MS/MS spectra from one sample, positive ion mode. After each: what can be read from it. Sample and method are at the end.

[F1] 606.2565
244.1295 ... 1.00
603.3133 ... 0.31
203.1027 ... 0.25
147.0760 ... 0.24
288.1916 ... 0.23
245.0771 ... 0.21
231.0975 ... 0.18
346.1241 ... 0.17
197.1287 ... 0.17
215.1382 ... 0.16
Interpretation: Ion C24H40N5O13+, likely [M+H]+ of C24H39N5O13; structure open. A better scan would help confirm this. (p = 0.81). RT = 203 s.
Peaks:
- 346.1241 C13H20N3O8+
- 203.1027 C8H15N2O4+
- 197.1287 C10H17N2O2+
- 147.0760 C5H11N2O3+

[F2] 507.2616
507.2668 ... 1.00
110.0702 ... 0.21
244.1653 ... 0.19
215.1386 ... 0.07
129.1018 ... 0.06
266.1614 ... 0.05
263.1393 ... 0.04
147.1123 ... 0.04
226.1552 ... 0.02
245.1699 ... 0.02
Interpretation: Unknown. RT = 217 s

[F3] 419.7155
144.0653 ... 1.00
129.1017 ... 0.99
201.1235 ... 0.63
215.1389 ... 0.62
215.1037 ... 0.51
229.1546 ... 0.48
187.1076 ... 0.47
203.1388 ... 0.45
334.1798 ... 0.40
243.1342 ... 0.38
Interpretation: Not annotated. RT = 206 s

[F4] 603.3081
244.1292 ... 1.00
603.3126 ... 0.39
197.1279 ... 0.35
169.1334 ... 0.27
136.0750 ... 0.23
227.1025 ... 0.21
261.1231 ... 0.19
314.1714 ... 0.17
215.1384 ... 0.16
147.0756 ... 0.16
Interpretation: Likely CC(C)C(N)C(=O)N1CCCC1C(=O)NC(Cc1ccc(O)cc1)C(=O)N1CCCC1C(=O)NC(CCC(N)=O)C(=O)O or a close isomer (C29H42N6O8, [M+H]+). (p = 0.71). RT = 228 s.
Peaks:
- 603.3126 precursor
- 197.1279 C10H17N2O2+
- 169.1334 C9H17N2O+
- 147.0756 C5H11N2O3+
- 136.0750 C8H10NO+
Chance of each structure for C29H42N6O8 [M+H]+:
- CC(C)C(N)C(=O)N1CCCC1C(=O)NC(Cc1ccc(O)cc1)C(=O)N1CCCC1C(=O)NC(CCC(N)=O)C(=O)O (0.71)
- not listed (0.29)

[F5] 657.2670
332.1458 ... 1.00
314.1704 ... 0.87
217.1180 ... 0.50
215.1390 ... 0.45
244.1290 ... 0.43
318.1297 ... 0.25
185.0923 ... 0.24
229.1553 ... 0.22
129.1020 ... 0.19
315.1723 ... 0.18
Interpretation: Ion C27H41N6O13+, likely [M+H]+ of C27H40N6O13; structure open. A better scan would help confirm this. (p = 0.83). RT = 229 s.
Peaks:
- 185.0923 C8H13N2O3+
Chance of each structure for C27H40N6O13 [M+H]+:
- CC(C)C(NC(=O)C(CC(=O)O)NC(=O)C1CCC(=O)N1)C(=O)N1CCCC1C(=O)NC(CO)C(=O)NC(CCC(=O)O)C(=O)O (in silico) (0.18)
- not listed (0.82)

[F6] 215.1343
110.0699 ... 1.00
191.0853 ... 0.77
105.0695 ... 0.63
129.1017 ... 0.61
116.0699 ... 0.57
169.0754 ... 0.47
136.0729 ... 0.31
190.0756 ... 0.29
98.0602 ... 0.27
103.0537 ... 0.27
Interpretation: No annotation. RT = 189 s

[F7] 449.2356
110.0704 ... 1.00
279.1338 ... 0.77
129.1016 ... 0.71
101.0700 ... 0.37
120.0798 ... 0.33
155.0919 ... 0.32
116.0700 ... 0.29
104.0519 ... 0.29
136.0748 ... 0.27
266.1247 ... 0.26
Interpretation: Best ion formula, uncertain: C22H33N4O6+. The call may need more than this one scan. (p = 0.55). RT = 230 s.
Peaks:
- 155.0919 C6H11N4O+
- 136.0748 C8H10NO+
- 116.0700 C5H10NO2+
- 110.0704 C5H8N3+
- 101.0700 C4H9N2O+

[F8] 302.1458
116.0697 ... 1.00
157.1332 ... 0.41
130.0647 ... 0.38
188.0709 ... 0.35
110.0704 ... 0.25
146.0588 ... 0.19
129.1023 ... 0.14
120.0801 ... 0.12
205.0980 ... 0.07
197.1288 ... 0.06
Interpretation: Fragments with one fitting formula: 116.0697 C5H10NO2+. RT = 189 s

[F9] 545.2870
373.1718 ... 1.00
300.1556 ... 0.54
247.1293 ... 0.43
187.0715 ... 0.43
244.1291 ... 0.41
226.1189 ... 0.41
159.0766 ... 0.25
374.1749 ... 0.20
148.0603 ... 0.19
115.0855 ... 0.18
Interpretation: Fragments with one fitting formula: 115.0855 C5H11N2O+. RT = 192 s

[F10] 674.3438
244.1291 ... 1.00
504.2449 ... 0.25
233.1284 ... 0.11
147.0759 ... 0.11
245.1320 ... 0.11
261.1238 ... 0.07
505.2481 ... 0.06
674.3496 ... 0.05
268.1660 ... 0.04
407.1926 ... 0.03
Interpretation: Tentatively CC(N)C(=O)NC(C(=O)N1CCCC1C(=O)NC(Cc1ccc(O)cc1)C(=O)N1CCCC1C(=O)NC(CCC(N)=O)C(=O)O)C(C)C or a related isomer (C32H47N7O9, [M+H]+). (p = 0.52). RT = 231 s.
Peaks:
- 674.3496 precursor
- 147.0759 C5H11N2O3+
Chance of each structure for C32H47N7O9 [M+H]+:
- CC(N)C(=O)NC(C(=O)N1CCCC1C(=O)NC(Cc1ccc(O)cc1)C(=O)N1CCCC1C(=O)NC(CCC(N)=O)C(=O)O)C(C)C (0.52)
- not listed (0.48)

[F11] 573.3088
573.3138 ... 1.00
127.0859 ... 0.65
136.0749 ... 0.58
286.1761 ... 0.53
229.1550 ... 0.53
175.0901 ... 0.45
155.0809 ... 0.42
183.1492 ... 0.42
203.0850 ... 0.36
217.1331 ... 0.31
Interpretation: Ion C27H41N8O6+, likely [M+H]+ of C27H40N8O6; structure open. Likely class: Polypeptides. A better scan would help confirm this. (p = 0.82). RT = 249 s.
Peaks:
- 573.3138 precursor
- 217.1331 C13H17N2O+
- 203.0850 C16H11+
- 155.0809 C7H11N2O2+
- 136.0749 C8H10NO+
- 127.0859 C6H11N2O+

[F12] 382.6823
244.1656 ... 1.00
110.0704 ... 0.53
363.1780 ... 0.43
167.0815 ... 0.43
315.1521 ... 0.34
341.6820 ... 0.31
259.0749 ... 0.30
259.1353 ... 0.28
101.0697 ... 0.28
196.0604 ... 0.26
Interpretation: Fragments with one fitting formula: 101.0697 C4H9N2O+. RT = 220 s

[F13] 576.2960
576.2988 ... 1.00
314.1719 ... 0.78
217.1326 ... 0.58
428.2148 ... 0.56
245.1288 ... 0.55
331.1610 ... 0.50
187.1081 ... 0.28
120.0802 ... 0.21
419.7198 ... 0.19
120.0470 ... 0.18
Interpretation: No annotation. RT = 190 s

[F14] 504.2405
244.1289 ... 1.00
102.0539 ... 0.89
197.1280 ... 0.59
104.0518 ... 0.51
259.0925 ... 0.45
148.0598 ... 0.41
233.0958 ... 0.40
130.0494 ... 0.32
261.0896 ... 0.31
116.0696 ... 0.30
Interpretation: Fragments with one fitting formula: 116.0696 C5H10NO2+, 102.0539 C4H8NO2+. RT = 239 s

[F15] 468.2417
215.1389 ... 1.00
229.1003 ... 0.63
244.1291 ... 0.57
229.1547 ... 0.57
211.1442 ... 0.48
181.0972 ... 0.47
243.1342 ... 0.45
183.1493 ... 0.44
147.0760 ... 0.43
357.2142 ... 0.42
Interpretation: No annotation. RT = 213 s

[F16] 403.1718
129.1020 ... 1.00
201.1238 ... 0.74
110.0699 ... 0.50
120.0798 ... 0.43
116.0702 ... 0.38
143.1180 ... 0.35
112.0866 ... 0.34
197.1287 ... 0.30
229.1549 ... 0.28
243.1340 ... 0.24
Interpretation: Fragments with one fitting formula: 116.0702 C5H10NO2+. RT = 243 s

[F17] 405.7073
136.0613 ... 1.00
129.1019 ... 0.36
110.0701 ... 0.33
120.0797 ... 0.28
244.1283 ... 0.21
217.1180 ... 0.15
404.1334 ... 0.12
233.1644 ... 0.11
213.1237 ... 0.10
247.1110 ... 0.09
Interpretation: Unknown. RT = 224 s

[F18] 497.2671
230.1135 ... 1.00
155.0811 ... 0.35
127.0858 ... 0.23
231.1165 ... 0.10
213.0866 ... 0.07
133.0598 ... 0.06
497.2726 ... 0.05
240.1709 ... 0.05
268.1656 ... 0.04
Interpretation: Tentatively CCC(C)C(NC(=O)C1CCCN1C(=O)CN)C(=O)N1CCCC1C(=O)NC(CC(N)=O)C(=O)O or a related isomer (C22H36N6O7, [M+H]+). Likely class: Polypeptides. (p = 0.52). RT = 205 s.
Peaks:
- 497.2726 precursor
- 155.0811 C7H11N2O2+
- 133.0598 C4H9N2O3+
- 127.0858 C6H11N2O+
Chance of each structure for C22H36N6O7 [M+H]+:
- CCC(C)C(NC(=O)C1CCCN1C(=O)CN)C(=O)N1CCCC1C(=O)NC(CC(N)=O)C(=O)O (0.30)
- CC(C)CC(NC(=O)C1CCCN1C(=O)CN)C(=O)N1CCCC1C(=O)NC(CC(N)=O)C(=O)O (in silico) (0.10)
- not listed (0.60)

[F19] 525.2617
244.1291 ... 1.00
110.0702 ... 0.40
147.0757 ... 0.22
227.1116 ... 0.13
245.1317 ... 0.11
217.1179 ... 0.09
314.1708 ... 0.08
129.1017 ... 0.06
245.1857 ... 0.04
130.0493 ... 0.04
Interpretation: Ion C23H37N6O8+, likely [M+H]+ of C23H36N6O8; structure open. Likely class: Polypeptides. (p = 0.81). RT = 238 s.
Peaks:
- 147.0757 C5H11N2O3+
- 110.0702 C5H8N3+
Chance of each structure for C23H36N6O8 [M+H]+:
- CC(C)CC(NC(=O)CNC(=O)C1CCC(=O)N1)C(=O)N1CCCC1C(=O)NC(CCC(N)=O)C(=O)O (in silico) (0.06)
- CCC(C)C(NC(=O)CNC(=O)C1CCC(=O)N1)C(=O)N1CCCC1C(=O)NC(CCC(N)=O)C(=O)O (in silico) (0.04)
- not listed (0.90)

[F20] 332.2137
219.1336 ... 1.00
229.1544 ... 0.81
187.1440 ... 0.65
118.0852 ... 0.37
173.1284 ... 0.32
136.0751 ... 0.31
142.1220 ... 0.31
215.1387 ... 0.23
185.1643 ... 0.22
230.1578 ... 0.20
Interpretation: Best ion formula, uncertain: C15H30N3O5+. Another ion of the same compound would help confirm this. (p = 0.64). RT = 236 s.
Peaks:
- 219.1336 C9H19N2O4+
- 187.1440 C9H19N2O2+
- 185.1643 C10H21N2O+
- 173.1284 C8H17N2O2+
- 142.1220 C8H16NO+
- 136.0751 C8H10NO+
- 118.0852 C5H12NO2+

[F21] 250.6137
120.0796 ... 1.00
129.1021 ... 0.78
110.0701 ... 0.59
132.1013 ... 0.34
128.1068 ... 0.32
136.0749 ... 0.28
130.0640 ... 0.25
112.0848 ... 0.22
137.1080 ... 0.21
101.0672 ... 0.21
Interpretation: No annotation. RT = 246 s

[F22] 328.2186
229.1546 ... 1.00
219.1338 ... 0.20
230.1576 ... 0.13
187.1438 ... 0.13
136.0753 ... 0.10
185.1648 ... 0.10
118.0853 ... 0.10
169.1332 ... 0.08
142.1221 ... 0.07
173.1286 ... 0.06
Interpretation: Ion C16H30N3O4+, likely [M+H]+ of C16H29N3O4; structure open. (p = 0.90). RT = 237 s.
Peaks:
- 219.1338 C9H19N2O4+
- 187.1438 C9H19N2O2+
- 185.1648 C10H21N2O+
- 173.1286 C8H17N2O2+
- 169.1332 C9H17N2O+
- 142.1221 C8H16NO+
- 136.0753 C8H10NO+
- 118.0853 C5H12NO2+
Chance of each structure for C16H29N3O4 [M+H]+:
- Diprotin B, CC(C)CC(NC(=O)C1CCCN1C(=O)C(N)C(C)C)C(=O)O (0.07)
- CCC(C)C(NC(=O)C1CCCN1C(=O)C(N)C(C)C)C(=O)O (0.04)
- not listed (0.89)

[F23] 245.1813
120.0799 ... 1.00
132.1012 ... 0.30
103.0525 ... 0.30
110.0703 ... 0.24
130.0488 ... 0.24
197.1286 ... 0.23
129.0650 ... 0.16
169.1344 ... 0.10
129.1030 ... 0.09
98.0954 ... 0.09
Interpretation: Not annotated. RT = 212 s

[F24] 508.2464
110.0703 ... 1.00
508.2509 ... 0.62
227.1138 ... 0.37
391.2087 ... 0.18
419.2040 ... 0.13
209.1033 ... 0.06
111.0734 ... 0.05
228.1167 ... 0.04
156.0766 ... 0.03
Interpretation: Ion C22H34N7O7+, likely [M+H]+ of C22H33N7O7; structure open. A better scan would help confirm this. (p = 0.88). RT = 200 s.
Peaks:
- 508.2509 precursor
- 391.2087 C18H27N6O4+
- 209.1033 C9H13N4O2+
- 110.0703 C5H8N3+
Chance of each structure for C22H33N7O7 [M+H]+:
- CCC(C)C(NC(=O)CNC(=O)C1CCC(=O)N1)C(=O)NC(Cc1cnc[nH]1)C(=O)NC(C)C(=O)O (in silico) (0.17)
- not listed (0.83)

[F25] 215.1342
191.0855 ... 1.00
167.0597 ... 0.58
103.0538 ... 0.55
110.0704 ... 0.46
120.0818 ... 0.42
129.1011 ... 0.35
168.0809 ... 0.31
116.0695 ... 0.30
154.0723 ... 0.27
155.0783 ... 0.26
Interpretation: No annotation. RT = 217 s

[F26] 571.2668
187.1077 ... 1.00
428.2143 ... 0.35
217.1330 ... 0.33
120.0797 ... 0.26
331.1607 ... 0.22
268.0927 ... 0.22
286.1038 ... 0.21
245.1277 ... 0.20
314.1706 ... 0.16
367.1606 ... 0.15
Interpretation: Ion C24H39N6O10+, likely [M+H]+ of C24H38N6O10; structure open. A better scan would help confirm this. (p = 0.75). RT = 190 s.
Peaks:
- 245.1277 C14H17N2O2+
- 217.1330 C13H17N2O+
- 187.1077 C8H15N2O3+

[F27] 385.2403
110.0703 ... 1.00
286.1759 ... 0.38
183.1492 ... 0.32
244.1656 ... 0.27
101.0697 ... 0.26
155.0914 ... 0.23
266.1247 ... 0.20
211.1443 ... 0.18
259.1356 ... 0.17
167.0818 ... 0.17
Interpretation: Ion C18H33N4O5+, likely [M+H]+ of C18H32N4O5; structure open. A better scan would help confirm this. (p = 0.82). RT = 216 s.
Peaks:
- 286.1759 C13H24N3O4+
- 259.1356 C10H19N4O4+
- 211.1443 C11H19N2O2+
- 167.0818 C8H11N2O2+
- 155.0914 C6H11N4O+
- 110.0703 C5H8N3+
- 101.0697 C4H9N2O+

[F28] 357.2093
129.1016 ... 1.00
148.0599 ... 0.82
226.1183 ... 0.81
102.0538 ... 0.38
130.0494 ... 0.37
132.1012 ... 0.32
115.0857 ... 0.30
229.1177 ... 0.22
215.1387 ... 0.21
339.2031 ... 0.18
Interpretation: Ion C16H29N4O5+, likely [M+H]+ of C16H28N4O5; structure open. A better scan would help confirm this. (p = 0.85). RT = 233 s.
Peaks:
- 339.2031 C16H27N4O4+
- 229.1177 C10H17N2O4+
- 226.1183 C10H16N3O3+
- 148.0599 C5H10NO4+
- 132.1012 C6H14NO2+
- 130.0494 C5H8NO3+
- 115.0857 C5H11N2O+
- 102.0538 C4H8NO2+
Chance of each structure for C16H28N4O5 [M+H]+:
- Pro-Gln-Ile, CCC(C)C(NC(=O)C(CCC(N)=O)NC(=O)C1CCCN1)C(=O)O (0.14)
- not listed (0.86)

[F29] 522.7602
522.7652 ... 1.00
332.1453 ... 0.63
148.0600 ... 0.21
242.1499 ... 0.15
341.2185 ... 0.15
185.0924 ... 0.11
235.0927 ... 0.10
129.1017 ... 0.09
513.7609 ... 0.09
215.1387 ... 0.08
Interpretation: No confident match or formula. RT = 197 s

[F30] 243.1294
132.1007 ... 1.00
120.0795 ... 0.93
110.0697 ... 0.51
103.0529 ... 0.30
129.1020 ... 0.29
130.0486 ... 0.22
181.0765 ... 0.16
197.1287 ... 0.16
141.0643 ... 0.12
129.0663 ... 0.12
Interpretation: Ion C11H19N2O4+, likely [M+H]+ of C11H18N2O4; structure open. A better scan would help confirm this. (p = 0.80). RT = 235 s.
Peaks:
- 197.1287 C10H17N2O2+
- 141.0643 C6H9N2O2+
- 132.1007 C6H14NO2+
- 130.0486 C5H8NO3+
- 129.0663 C5H9N2O2+
- 103.0529 C8H7+
Chance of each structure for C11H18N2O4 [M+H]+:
- Pyroglutamylleucine, CC(C)CC(NC(=O)C1CCC(=O)N1)C(=O)O (0.10)
- CC(C)CC1NC(=O)C(CCC(=O)O)NC1=O (0.04)
- not listed (0.86)

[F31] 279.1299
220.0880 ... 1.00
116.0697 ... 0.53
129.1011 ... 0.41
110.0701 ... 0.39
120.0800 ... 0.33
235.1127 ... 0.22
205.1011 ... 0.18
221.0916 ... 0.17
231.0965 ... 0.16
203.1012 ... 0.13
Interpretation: Fragments with one fitting formula: 116.0697 C5H10NO2+. RT = 229 s

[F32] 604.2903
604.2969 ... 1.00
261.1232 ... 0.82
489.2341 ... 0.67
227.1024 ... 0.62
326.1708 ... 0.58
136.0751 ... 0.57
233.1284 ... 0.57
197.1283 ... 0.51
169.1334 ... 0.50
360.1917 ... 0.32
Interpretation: Likely beta-casochemotide-1, CC(C)C(NC(=O)C1CCCN1C(=O)C(N)Cc1ccc(O)cc1)C(=O)NC(CCC(=O)O)C(=O)N1CCCC1C(=O)O or a close isomer (C29H41N5O9, [M+H]+). Likely class: Polypeptides. (p = 0.74). RT = 239 s.
Peaks:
- 604.2969 precursor
- 489.2341 C24H33N4O7+
- 227.1024 C10H15N2O4+
- 197.1283 C10H17N2O2+
- 169.1334 C9H17N2O+
- 136.0751 C8H10NO+
Chance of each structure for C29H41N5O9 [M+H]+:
- beta-casochemotide-1, CC(C)C(NC(=O)C1CCCN1C(=O)C(N)Cc1ccc(O)cc1)C(=O)NC(CCC(=O)O)C(=O)N1CCCC1C(=O)O (0.74)
- not listed (0.26)

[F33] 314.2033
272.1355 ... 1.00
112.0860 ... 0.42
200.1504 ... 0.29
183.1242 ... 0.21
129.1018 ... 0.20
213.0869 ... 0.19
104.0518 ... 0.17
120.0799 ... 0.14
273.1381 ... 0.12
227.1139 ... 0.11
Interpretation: The ion is C15H28N3O4+. Likely class: Carboxylic acids and derivatives. A better scan would help confirm this. (p = 0.97). RT = 241 s.
Peaks:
- 213.0869 C9H13N2O4+
- 112.0860 C5H10N3+

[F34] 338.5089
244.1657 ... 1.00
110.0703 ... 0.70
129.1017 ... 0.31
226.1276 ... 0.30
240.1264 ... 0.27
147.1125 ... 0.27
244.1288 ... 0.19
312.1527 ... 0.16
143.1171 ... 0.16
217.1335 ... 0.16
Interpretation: Unknown. RT = 215 s

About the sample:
Organism or sample type: Photorhabdus or Xenorhabdus
Instrument: impact
Preparation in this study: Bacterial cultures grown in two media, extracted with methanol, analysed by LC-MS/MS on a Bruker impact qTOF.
Extract: methanol
Material: bacterial culture extract
Method: Bruker impact qTOF LC-MS/MS
Dataset: PhotoXeno Thai screen
Accession: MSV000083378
